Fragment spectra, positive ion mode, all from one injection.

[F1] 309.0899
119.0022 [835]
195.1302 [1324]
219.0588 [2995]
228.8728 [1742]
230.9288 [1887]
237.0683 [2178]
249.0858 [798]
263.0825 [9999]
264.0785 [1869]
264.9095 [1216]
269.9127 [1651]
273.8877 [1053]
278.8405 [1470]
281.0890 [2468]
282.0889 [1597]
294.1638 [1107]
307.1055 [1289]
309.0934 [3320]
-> Best ion formula, uncertain: C17H13N2O4+. This scan alone may not settle the call. Retention 47 s.

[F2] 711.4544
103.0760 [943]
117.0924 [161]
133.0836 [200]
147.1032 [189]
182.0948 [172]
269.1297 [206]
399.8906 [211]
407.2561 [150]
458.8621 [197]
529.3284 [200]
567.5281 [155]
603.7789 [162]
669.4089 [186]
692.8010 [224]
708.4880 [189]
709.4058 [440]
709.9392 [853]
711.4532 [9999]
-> Precursor loses C3H6 to 669.4089. Retention 277 s.

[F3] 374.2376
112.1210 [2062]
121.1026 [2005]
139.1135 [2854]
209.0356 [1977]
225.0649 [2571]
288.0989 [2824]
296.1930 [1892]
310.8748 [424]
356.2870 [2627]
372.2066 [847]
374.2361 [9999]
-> Precursor loses C6H6 to 296.1930. Small ions: 139.1135 C9H15O+, 121.1026 C9H13+. Retention 287 s.

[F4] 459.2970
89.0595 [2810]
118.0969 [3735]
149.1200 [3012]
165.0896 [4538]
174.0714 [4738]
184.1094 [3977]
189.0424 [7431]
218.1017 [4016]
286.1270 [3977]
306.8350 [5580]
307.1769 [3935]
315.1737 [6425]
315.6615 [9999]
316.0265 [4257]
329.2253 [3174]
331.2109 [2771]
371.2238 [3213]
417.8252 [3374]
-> Small ions: 118.0969 C4H12N3O+, 89.0595 C4H9O2+. Often a marker: 89.0595 (polyethylene glycol unit); isomers are possible. Retention 384 s.

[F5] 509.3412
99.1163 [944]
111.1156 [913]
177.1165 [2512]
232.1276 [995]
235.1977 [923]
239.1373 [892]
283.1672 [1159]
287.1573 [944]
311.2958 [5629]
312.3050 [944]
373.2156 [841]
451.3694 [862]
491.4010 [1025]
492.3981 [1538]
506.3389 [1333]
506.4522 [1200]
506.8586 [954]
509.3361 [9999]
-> Small ions: 111.1156 C8H15+, 99.1163 C7H15+. Retention 472 s.

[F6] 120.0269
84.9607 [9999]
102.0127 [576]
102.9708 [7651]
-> Likely inorganic or metal-containing ion. This scan alone may not settle the call. Retention 600 s.

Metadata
Organism: Homo sapiens
Mass spectrometer: maXis
Preparation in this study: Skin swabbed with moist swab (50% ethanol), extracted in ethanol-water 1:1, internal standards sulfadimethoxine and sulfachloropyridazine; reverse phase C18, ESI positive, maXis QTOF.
Method: C18 reverse phase, ESI positive, maXis
Material: facial skin swab
Extract: ethanol-water 1:1
Clinical group: healthy
Dataset: Shiseido skin samples
Keywords: skin, beauty products
MassIVE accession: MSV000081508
